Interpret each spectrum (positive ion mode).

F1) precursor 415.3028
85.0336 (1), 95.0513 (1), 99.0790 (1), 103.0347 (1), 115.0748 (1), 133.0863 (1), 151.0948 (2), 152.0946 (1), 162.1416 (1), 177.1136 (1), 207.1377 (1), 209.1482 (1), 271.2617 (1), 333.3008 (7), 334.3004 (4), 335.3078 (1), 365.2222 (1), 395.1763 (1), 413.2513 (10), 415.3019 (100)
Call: Ion formula C21H44NaO6+; adduct and structure open. Another ion of the same compound would help confirm this. RT = 379 s

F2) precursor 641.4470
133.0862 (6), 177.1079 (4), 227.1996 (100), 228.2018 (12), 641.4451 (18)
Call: [M+H]+ of C32H64O12; probably CCCCCCCCCCCC(=O)OCCOCCOCCOCCOCCOCCOCCOCCOCCOCCO or a near isomer. Class: Fatty Acyls. Estimated probability 0.78. RT = 380 s.
Ranked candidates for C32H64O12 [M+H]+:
- 78% CCCCCCCCCCCC(=O)OCCOCCOCCOCCOCCOCCOCCOCCOCCOCCO
- 22% other
Peaks:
- m/z 133.0862 C6H13O3+
- m/z 227.1996 C14H27O2+
- m/z 641.4451 C32H65O12+ precursor

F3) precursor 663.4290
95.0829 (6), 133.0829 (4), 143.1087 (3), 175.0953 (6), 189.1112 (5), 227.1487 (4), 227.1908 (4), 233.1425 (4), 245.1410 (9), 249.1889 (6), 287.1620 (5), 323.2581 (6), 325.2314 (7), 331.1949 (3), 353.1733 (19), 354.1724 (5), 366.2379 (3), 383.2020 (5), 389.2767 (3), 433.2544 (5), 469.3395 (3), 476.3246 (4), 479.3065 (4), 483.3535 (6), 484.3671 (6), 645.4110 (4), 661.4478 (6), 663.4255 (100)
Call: Ion formula C32H64NaO12+; adduct and structure open. Another ion of the same compound would help confirm this. RT = 381 s

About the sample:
Organism: Homo sapiens
Acquired on: maXis
Preparation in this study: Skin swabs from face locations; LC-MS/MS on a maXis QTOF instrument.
Time: day 1, 0 hours after first use
Treatment: Colgate facial cleanser
Material: facial skin swab
Dataset: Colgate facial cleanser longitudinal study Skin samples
